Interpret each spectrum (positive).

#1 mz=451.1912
very strong [above 70% of base peak]	126.0544 [C6H8NO2+], 138.0543 [C7H8NO2+]
strong [30-70%]	144.0648 [C6H10NO3+], 204.0858 [C8H14NO5+], 248.1117 [C10H18NO6+]
medium [10-30%]	84.0440 [C4H6NO+], 96.0438 [C5H6NO+], 168.0647 [C8H10NO3+], 186.0752 [C8H12NO4+], 230.1012 [C10H16NO5+]
Assignment: Ion formula probably C18H31N2O11+. (p = 0.69). tR 130 s.

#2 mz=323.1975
very strong [above 70% of base peak]	291.1946
strong [30-70%]	69.0699 [C5H9+], 81.0696 [C6H9+], 83.0854 [C6H11+], 93.0697 [C7H9+], 95.0852 [C7H11+], 107.0852 [C8H11+], 109.1011 [C8H13+], 121.1008 [C9H13+], 291.2304
Assignment: Composition C17H32KO3+; not identified further. Another ion of the same compound would help confirm this. (p = 0.91). tR 672 s.

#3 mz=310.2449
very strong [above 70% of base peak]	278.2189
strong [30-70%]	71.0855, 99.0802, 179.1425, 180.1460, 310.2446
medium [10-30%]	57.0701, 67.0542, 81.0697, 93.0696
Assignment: Ion formula probably C19H33O3+. The selected precursor is its M+1 isotope peak. (p = 0.86). tR 671 s.

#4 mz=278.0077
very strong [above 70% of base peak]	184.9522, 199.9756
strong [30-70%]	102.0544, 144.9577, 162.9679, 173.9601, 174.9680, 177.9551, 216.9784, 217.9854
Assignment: Reads as inorganic or metal-containing ion. (p = 0.80). tR 120 s.

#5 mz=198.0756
very strong [above 70% of base peak]	138.0543 [C7H8NO2+ (loss of C2H4O2)], 166.0491 [C8H8NO3+ (loss of CH4O)]
strong [30-70%]	91.0538 [C7H7+ (loss of C2H5NO4)]
medium [10-30%]	136.1196, 180.1094
weak [below 10%]	67.0540 [C5H7+ (loss of C4H5NO4)], 95.0487 [C6H7O+ (loss of C3H5NO3)], 108.0883, 134.1039, 162.0987
Assignment: Ion C9H12NO4+, likely [M+H]+ of C9H11NO4; structure open. (p = 0.86). tR 302 s.

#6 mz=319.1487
very strong [above 70% of base peak]	84.0440 [C4H6NO+], 116.0701 [C5H10NO2+], 144.0649 [C6H10NO3+ (loss of C7H13NO4)], 176.0910 [C7H14NO4+ (loss of C6H9NO3)]
medium [10-30%]	158.0806 [C7H12NO3+ (loss of C6H11NO4)], 159.0646 [C7H11O4+ (loss of C6H12N2O3)], 301.1154 [C13H19NO7+•]
weak [below 10%]	182.0804 [C9H12NO3+ (loss of C4H11NO4)], 242.1012 [C11H16NO5+ (loss of C2H7NO2)], 302.1229 [C13H20NO7+ (loss of NH3)]
Assignment: Ion C13H23N2O7+, likely [M+H]+ of C13H22N2O7; structure open. Likely class: Carboxylic acids and derivatives. (p = 0.87). tR 187 s.
Chance of each structure for C13H22N2O7 [M+H]+: COC(=O)CCC(NC(=O)CCC(N)C(=O)OC)C(=O)OC (0.47); not listed (0.53)

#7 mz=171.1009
very strong [above 70% of base peak]	89.0704
strong [30-70%]	57.0335 [C3H5O+ (loss of C6H10O2)], 72.0441, 93.0694 [C7H9+ (loss of C2H6O3)]
medium [10-30%]	83.0851 [C6H11+ (loss of C3H4O3)], 111.0435 [C6H7O2+ (loss of C3H8O)], 111.0799 [C7H11O+ (loss of C2H4O2)]
weak [below 10%]	55.0543 [C4H7+ (loss of C5H8O3)], 139.0746 [C8H11O2+ (loss of CH4O)], 153.0901 [C9H13O2+ (loss of H2O)]
Assignment: Ion C9H15O3+, likely [M+H]+ of C9H14O3; structure open. (p = 0.74). tR 365 s.

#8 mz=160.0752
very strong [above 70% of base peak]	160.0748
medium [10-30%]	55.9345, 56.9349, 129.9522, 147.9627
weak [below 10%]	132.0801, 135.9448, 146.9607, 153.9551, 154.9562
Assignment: Ion formula probably C10H10NO+. The call may need more than this one scan. tR 132 s.

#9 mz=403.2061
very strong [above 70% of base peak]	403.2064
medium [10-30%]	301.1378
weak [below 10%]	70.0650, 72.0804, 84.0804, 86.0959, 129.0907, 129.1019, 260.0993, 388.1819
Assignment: Fragments with one fitting formula: 129.1019 C6H13N2O+, 129.0907 C7H13O2+, 86.0959 C5H12N+, 84.0804 C5H10N+, 72.0804 C4H10N+, 70.0650 C4H8N+. Often a marker: 86.0959 (leucine or isoleucine immonium); isomers are possible. Ranked ion formulas (unconfirmed): C18H31N2O8+ 0.20. tR 219 s.

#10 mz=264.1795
very strong [above 70% of base peak]	173.1165 [C9H17O3+ (loss of C3H9NO2)]
strong [30-70%]	109.1008 [C8H13+ (loss of C4H13NO5)], 155.1059 [C9H15O2+ (loss of C3H11NO3)], 183.1008 [C10H15O3+ (loss of C2H11NO2)]
medium [10-30%]	119.0851 [C9H11+ (loss of C3H15NO5)], 137.0953 [C9H13O+ (loss of C3H13NO4)], 187.1322 [C10H19O3+ (loss of C2H7NO2)], 215.1270 [C11H19O4+ (loss of CH7NO)]
weak [below 10%]	67.0541 [C5H7+ (loss of C7H19NO5)], 165.0903 [C10H13O2+ (loss of C2H13NO3)]
Assignment: Tentatively dimethyl 2-hydroxydecanedioate, COC(=O)CCCCCCCC(O)C(=O)OC or a related isomer (C12H22O5, [M+NH4]+). (p = 0.52). tR 474 s.
Chance of each structure for C12H22O5 [M+NH4]+: dimethyl 2-hydroxydecanedioate, COC(=O)CCCCCCCC(O)C(=O)OC (0.27); dimethyl 2-methoxynonanedioate, COC(=O)CCCCCCC(OC)C(=O)OC (0.04); not listed (0.69)

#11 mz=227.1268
very strong [above 70% of base peak]	121.1006 [C9H13+ (loss of C3H6O4)]
strong [30-70%]	79.0539 [C6H7+ (loss of C6H12O4)], 81.0695 [C6H9+ (loss of C6H10O4)], 93.0695 [C7H9+ (loss of C5H10O4)], 107.0850 [C8H11+ (loss of C4H8O4)], 139.1111 [C9H15O+ (loss of C3H4O3)], 149.0954 [C10H13O+ (loss of C2H6O3)], 163.1110 [C11H15O+ (loss of CH2O2 + H2O)], 195.1008 [C11H15O3+ (loss of CH4O)]
medium [10-30%]	135.1162 [C10H15+ (loss of C2H4O4)]
Assignment: Ion C12H19O4+, likely [M+H]+ of C12H18O4; structure open. (p = 0.87). tR 445 s.

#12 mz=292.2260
very strong [above 70% of base peak]	292.2253 [C18H30NO2+ (precursor)]
strong [30-70%]	91.0537 [C7H7+]
medium [10-30%]	58.0651 [C3H8N+], 200.1636 [C11H22NO2+ (loss of C7H8)]
weak [below 10%]	232.0962, 232.1297, 260.0921, 260.1270, 260.1631
Assignment: Ion C18H30NO2+, likely [M]+ of C18H30NO2; structure open. (p = 0.88). tR 390 s.
Chance of each structure for C18H30NO2 [M]+: C[N+](C)(CCCCCCCCC(=O)O)Cc1ccccc1 (in silico) (0.13); not listed (0.87)

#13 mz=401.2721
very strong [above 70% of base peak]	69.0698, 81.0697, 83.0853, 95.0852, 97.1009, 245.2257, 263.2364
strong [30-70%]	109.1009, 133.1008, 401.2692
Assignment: Fragments with one fitting formula: 133.1008 C10H13+, 109.1009 C8H13+, 97.1009 C7H13+, 95.0852 C7H11+, 83.0853 C6H11+, 81.0697 C6H9+, 69.0698 C5H9+. Ranked ion formulas (unconfirmed): C22H41O4S+ 0.19. tR 723 s.

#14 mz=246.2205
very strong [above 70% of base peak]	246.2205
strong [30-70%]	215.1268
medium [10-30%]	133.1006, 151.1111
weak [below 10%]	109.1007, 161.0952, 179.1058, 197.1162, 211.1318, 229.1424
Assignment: Fragments with one fitting formula: 133.1006 C10H13+, 109.1007 C8H13+. tR 495 s.

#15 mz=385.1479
very strong [above 70% of base peak]	59.0491 [C3H7O+]
strong [30-70%]	205.0848 [C12H13O3+ (loss of C6H12O6)], 219.0994, 229.0846, 247.0941, 261.1093, 275.0899 [C15H15O5+ (loss of C3H10O4)], 289.1055 [C16H17O5+ (loss of C2H8O4)], 293.1005 [C15H17O6+ (loss of C3H8O3)], 335.1111 [C17H19O7+ (loss of CH6O2)]
Assignment: Ion formula probably C18H25O9+. Another ion of the same compound would help confirm this. (p = 0.75). tR 373 s.

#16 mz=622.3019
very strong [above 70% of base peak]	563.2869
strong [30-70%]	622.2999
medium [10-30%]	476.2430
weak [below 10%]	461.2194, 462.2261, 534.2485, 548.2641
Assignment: Losses from the precursor: C6H10O4 to 476.2430. Ranked ion formulas (unconfirmed): C35H44NO9+ 0.09. tR 721 s.

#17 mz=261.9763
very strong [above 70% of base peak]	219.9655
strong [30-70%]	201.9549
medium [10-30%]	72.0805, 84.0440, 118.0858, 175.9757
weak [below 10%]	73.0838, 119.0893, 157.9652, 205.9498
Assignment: Likely iron adduct ion: FeC7H10O7+. (p = 0.81). tR 167 s.

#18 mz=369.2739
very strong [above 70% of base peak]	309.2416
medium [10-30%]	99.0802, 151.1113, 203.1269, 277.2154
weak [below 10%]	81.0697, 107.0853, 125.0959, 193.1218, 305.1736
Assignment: Fragments with one fitting formula: 151.1113 C10H15O+, 125.0959 C8H13O+, 107.0853 C8H11+, 99.0802 C6H11O+, 81.0697 C6H9+. tR 602 s.

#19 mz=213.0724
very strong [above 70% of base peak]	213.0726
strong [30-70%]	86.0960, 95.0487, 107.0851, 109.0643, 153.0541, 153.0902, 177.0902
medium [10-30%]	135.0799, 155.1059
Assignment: Not annotated. tR 236 s.

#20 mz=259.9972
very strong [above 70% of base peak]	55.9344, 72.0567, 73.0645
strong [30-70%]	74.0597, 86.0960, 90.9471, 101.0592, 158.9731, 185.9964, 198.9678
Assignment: Likely iron adduct ion: FeC8H12O6+. (p = 0.84). tR 134 s.

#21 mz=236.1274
very strong [above 70% of base peak]	204.1010 [C12H14NO2+ (loss of CH4O)], 236.1271 [C13H18NO3+ (precursor)]
strong [30-70%]	176.1058 [C11H14NO+ (loss of C2H4O2)]
medium [10-30%]	218.1164 [C13H16NO2+ (loss of H2O)], 222.1114 [C12H16NO3+ (loss of CH2)]
weak [below 10%]	101.0593 [C5H9O2+ (loss of C8H9NO)], 176.0689, 204.1373, 218.0805, 218.1514
Assignment: Ion C13H18NO3+, likely [M+H]+ of C13H17NO3; structure open. (p = 0.82). tR 275 s.

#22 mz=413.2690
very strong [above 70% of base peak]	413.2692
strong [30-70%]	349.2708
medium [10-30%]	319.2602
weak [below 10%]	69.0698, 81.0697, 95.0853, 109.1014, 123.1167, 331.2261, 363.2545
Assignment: Fragments with one fitting formula: 123.1167 C9H15+, 109.1014 C8H13+, 95.0853 C7H11+, 81.0697 C6H9+, 69.0698 C5H9+. tR 662 s.

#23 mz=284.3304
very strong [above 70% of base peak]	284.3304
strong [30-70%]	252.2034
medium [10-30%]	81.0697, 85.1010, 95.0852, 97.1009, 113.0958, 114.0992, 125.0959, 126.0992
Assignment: Ion formula probably C19H42N+. The call may need more than this one scan. tR 650 s.

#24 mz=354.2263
very strong [above 70% of base peak]	354.2259 [C19H32NO5+ (precursor)]
strong [30-70%]	336.2152 [C19H30NO4+ (loss of H2O)]
medium [10-30%]	152.1427 [C10H18N+]
weak [below 10%]	120.0802 [C8H10N+], 180.1010 [C10H14NO2+ (loss of C9H18O3)], 276.1214, 304.1179, 322.1237, 336.1067, 336.1460
Assignment: Tentatively CC(C)(C)c1ccc(CCCNC(C=O)C(O)C(O)C(O)CO)cc1 or a related isomer (C19H31NO5, [M+H]+). (p = 0.67). tR 249 s.

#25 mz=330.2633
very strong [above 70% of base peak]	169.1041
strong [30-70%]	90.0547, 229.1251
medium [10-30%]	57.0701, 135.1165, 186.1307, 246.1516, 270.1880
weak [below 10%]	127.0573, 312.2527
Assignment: Ion C18H36NO4+, likely [M+H]+ of C18H35NO4; structure open. Some main peaks are unassigned, so the spectrum may be mixed. tR 632 s.

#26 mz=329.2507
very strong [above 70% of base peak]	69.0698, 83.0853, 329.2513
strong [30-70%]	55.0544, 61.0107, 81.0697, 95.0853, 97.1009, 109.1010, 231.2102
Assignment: Fragments with one fitting formula: 109.1010 C8H13+, 97.1009 C7H13+, 95.0853 C7H11+, 83.0853 C6H11+, 81.0697 C6H9+, 69.0698 C5H9+, 55.0544 C4H7+. Ranked ion formulas (unconfirmed): C19H37O2S+ 0.22. tR 737 s.

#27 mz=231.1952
very strong [above 70% of base peak]	139.1114
strong [30-70%]	121.1009 [C9H13+ (loss of C4H14O3)], 217.1429
medium [10-30%]	69.0698 [C5H9+ (loss of C8H18O3)], 81.0697 [C6H9+ (loss of C7H18O3)], 93.0696 [C7H9+ (loss of C6H18O3)], 97.0646 [C6H9O+ (loss of C7H18O2)], 97.1009 [C7H13+ (loss of C6H14O3)], 111.1166 [C8H15+ (loss of C5H12O3)], 149.0958
Assignment: Ion C13H27O3+, likely [M+H]+ of C13H26O3; structure open. (p = 0.97). tR 585 s.

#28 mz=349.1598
very strong [above 70% of base peak]	188.0909 [C8H14NO4+ (loss of C6H11NO4)]
strong [30-70%]	102.0545 [C4H8NO2+], 128.0701 [C6H10NO2+]
medium [10-30%]	59.0491 [C3H7O+], 289.1136, 313.1816, 317.1100 [C13H19NO8+•], 317.1479, 331.1241 [C14H21NO8+•], 331.1626
Assignment: Ion formula probably C14H25N2O8+. (p = 0.65). tR 269 s.
Chance of each structure for C14H24N2O8 [M+H]+: O=C(O)CCN(CCC(=O)O)CCN(CCC(=O)O)CCC(=O)O (0.10); COC(=O)CN(CCN(CC(=O)OC)CC(=O)OC)CC(=O)OC (0.07); not listed (0.83)

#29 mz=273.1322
very strong [above 70% of base peak]	171.1010 [C9H15O3+ (loss of C4H6O3)]
strong [30-70%]	111.0435 [C6H7O2+ (loss of C7H14O4)], 111.0799 [C7H11O+ (loss of C6H10O5)], 125.0955 [C8H13O+ (loss of C5H8O5)], 135.0798 [C9H11O+ (loss of C4H10O5)], 153.0903 [C9H13O2+ (loss of C4H8O4)], 157.0492 [C7H9O4+ (loss of C6H12O2)], 163.0746 [C10H11O2+ (loss of C3H10O4)], 241.1040
medium [10-30%]	213.0900
Assignment: Ion C13H21O6+, likely [M+H]+ of C13H20O6; structure open. (p = 0.89). tR 447 s.

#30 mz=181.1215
very strong [above 70% of base peak]	57.0335 [C3H5O+ (loss of C8H12O)], 121.1006 [C9H13+ (loss of C2H4O2)], 163.1109 [C11H15O+ (loss of H2O)], 181.1212 [C11H17O2+ (precursor)]
strong [30-70%]	79.0538 [C6H7+ (loss of C5H10O2)], 93.0694 [C7H9+ (loss of C4H8O2)], 107.0850 [C8H11+ (loss of C3H6O2)], 121.0642 [C8H9O+ (loss of C3H8O)], 135.1162 [C10H15+ (loss of CH2O2)], 145.1005 [C11H13+ (loss of 2 H2O)]
Assignment: [M+H]+ of C11H16O2, probably Dihydroactinidiolide, CC1(C)CCCC2(C)OC(=O)C=C12. (p = 0.78). tR 400 s.
Chance of each structure for C11H16O2 [M+H]+: Dihydroactinidiolide, CC1(C)CCCC2(C)OC(=O)C=C12 (0.78); not listed (0.22)

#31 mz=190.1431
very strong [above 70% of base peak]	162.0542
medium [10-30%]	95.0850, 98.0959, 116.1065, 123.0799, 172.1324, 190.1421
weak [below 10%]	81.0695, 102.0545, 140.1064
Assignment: Ion formula probably C9H20NO3+. tR 211 s.

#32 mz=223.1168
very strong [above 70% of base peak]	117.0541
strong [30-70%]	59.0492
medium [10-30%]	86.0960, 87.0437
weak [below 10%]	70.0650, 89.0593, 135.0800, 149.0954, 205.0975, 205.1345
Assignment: Fragments with one fitting formula: 117.0541 C5H9O3+, 89.0593 C4H9O2+, 87.0437 C4H7O2+, 86.0960 C5H12N+, 70.0650 C4H8N+, 59.0492 C3H7O+. tR 201 s.

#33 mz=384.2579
very strong [above 70% of base peak]	86.0960 [C5H12N+], 146.1169 [C7H16NO2+]
medium [10-30%]	89.0592 [C4H9O2+], 133.0853 [C6H13O3+], 239.1478 [C10H23O6+ (loss of C7H15NO2)]
Assignment: Ion formula probably C17H38NO8+. (p = 0.68). tR 174 s.

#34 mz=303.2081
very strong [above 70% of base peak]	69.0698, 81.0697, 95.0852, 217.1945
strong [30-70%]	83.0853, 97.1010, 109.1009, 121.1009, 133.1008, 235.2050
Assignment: Ranked ion formulas (unconfirmed): C16H32O3P+ 0.53. The first would be C16H31O3P as [M+H]+. Under C16H32O3P+: main product ions: 217.1945 C16H25+, 133.1008 C10H13+, 121.1009 C9H13+, 109.1009 C8H13+, 97.1010 C7H13+, 95.0852 C7H11+, 83.0853 C6H11+, 81.0697 C6H9+, 69.0698 C5H9+. tR 663 s.

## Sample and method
Source given for the study: environmental samples
This injection: extract: PPL solid-phase extraction; method: laboratory 16; material: algae extract 45% in marine DOM
Dataset: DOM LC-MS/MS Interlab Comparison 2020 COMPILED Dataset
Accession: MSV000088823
